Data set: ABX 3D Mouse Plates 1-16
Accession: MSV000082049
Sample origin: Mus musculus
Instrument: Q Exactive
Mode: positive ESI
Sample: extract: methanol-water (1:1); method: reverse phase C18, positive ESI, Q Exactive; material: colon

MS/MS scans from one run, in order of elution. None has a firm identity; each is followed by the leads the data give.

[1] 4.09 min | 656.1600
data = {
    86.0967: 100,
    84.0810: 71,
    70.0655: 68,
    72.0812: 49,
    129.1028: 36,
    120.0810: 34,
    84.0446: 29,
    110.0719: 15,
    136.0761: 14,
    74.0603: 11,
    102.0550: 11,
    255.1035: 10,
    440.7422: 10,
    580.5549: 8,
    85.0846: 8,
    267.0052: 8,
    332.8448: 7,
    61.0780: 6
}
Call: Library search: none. No formula scored well. By mass alone: 136.0761 C8H10NO+, 129.1028 C6H13N2O+, 120.0810 C8H10N+, 102.0550 C4H8NO2+, 86.0967 C5H12N+, 84.0810 C5H10N+, 84.0446 C4H6NO+, 74.0603 C3H8NO+, 72.0812 C4H10N+, 70.0655 C4H8N+. Often a marker: 120.0810 (phenylalanine immonium), 86.0967 (leucine or isoleucine immonium), 84.0810 (lysine or pipecolate immonium); isomers are possible.

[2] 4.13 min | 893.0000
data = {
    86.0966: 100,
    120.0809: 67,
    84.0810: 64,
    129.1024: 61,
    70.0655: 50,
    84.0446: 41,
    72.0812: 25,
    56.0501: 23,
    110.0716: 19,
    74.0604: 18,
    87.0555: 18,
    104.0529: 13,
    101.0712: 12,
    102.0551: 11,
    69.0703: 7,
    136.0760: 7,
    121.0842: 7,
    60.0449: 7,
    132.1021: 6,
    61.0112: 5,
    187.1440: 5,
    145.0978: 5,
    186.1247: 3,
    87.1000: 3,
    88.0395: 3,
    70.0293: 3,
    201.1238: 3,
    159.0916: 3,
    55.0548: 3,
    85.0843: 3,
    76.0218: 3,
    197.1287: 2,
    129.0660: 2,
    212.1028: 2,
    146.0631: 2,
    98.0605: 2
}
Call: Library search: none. No formula scored well. By mass alone: 136.0760 C8H10NO+, 132.1021 C6H14NO2+, 129.1024 C6H13N2O+, 120.0809 C8H10N+, 110.0716 C5H8N3+, 102.0551 C4H8NO2+, 101.0712 C4H9N2O+, 87.0555 C3H7N2O+, 86.0966 C5H12N+, 84.0810 C5H10N+, 84.0446 C4H6NO+, 74.0604 C3H8NO+, 72.0812 C4H10N+, 70.0655 C4H8N+, 69.0703 C5H9+, 60.0449 C2H6NO+, 56.0501 C3H6N+. Often a marker: 120.0809 (phenylalanine immonium), 110.0716 (histidine immonium), 86.0966 (leucine or isoleucine immonium); isomers are possible.

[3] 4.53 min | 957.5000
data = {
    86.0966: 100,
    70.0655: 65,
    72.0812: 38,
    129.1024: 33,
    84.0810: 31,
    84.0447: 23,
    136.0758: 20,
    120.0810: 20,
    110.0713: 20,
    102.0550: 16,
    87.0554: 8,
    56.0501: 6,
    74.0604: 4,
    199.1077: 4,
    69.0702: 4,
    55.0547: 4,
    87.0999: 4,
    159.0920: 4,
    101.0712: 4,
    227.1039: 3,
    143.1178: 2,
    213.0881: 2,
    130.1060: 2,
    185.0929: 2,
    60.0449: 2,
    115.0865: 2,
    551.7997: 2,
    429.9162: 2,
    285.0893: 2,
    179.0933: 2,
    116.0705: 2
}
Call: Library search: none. No formula scored well. By mass alone: 136.0758 C8H10NO+, 129.1024 C6H13N2O+, 120.0810 C8H10N+, 110.0713 C5H8N3+, 102.0550 C4H8NO2+, 87.0554 C3H7N2O+, 86.0966 C5H12N+, 84.0810 C5H10N+, 84.0447 C4H6NO+, 72.0812 C4H10N+, 70.0655 C4H8N+, 56.0501 C3H6N+. Often a marker: 136.0758 (tyrosine immonium), 120.0810 (phenylalanine immonium), 110.0713 (histidine immonium); isomers are possible.

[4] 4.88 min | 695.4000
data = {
    86.0966: (100, "C5H12N+"),
    72.0811: (72, "C4H10N+"),
    84.0810: (70, "C5H10N+"),
    70.0655: (68, "C4H8N+"),
    84.0446: (56, "C4H6NO+"),
    129.1023: (47, "C6H13N2O+"),
    120.0807: (33, "C8H10N+"),
    110.0715: (26, "C5H8N3+"),
    136.0757: (26, "C8H10NO+"),
    56.0501: (17, "C3H6N+"),
    102.0552: (17, "C4H8NO2+"),
    74.0604: (9, "C3H8NO+"),
    88.0394: (7, "C3H6NO2+"),
    69.0701: (6, "C5H9+"),
    686.3301: 5,
    155.8988: 5,
    60.0447: (5, "C2H6NO+"),
    159.0920: (5, "C10H11N2+"),
    289.9748: 5,
    87.0557: (4, "C3H7N2O+"),
    104.0526: 4,
    68.0856: 4,
    74.9255: 4,
    55.0548: 4
}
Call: Best ion formula, uncertain: C33H55N6O10+. This ion alone may not settle the call. Estimated probability 0.50.

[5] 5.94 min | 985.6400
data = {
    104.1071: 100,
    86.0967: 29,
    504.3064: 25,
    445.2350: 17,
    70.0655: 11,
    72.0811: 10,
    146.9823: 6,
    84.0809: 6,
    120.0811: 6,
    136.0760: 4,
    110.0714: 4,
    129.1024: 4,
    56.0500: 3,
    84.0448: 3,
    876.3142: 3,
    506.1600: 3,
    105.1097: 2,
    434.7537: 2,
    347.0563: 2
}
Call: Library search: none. No formula scored well. By mass alone: 120.0811 C8H10N+, 104.1071 C5H14NO+, 86.0967 C5H12N+, 84.0809 C5H10N+, 72.0811 C4H10N+, 70.0655 C4H8N+. Often a marker: 104.1071 (choline), 86.0967 (leucine or isoleucine immonium); isomers are possible.

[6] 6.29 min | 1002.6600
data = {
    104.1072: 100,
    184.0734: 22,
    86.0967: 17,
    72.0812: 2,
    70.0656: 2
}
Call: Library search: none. No formula scored well. By mass alone: 104.1072 C5H14NO+, 86.0967 C5H12N+. Often a marker: 104.1072 (choline); isomers are possible.

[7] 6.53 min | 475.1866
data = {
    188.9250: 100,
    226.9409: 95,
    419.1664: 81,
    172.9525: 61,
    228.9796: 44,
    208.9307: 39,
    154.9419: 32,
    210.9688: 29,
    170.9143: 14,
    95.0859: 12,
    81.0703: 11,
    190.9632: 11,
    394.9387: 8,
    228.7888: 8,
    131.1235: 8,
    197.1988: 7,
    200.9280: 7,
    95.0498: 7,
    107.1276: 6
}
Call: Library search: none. No formula scored well. By mass alone: 95.0859 C7H11+, 95.0498 C6H7O+, 81.0703 C6H9+.

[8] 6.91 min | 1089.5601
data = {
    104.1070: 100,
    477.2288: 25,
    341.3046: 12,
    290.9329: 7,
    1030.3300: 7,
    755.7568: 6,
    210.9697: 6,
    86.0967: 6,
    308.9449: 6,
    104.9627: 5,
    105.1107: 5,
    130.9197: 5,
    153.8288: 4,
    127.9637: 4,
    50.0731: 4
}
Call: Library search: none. No formula scored well. By mass alone: 104.1070 C5H14NO+, 86.0967 C5H12N+. Often a marker: 104.1070 (choline); isomers are possible.

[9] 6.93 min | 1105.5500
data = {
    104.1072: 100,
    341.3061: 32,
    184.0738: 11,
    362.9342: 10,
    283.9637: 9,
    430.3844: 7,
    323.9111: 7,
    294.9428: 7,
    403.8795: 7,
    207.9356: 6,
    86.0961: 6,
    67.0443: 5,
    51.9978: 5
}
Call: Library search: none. No formula scored well. By mass alone: 104.1072 C5H14NO+, 86.0961 C5H12N+. Often a marker: 104.1072 (choline); isomers are possible.

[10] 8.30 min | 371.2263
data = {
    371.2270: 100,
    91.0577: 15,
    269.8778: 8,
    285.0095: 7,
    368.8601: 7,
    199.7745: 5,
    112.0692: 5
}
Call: Reads as siloxane background ion. This scan alone may not settle the call. Estimated probability 0.93.
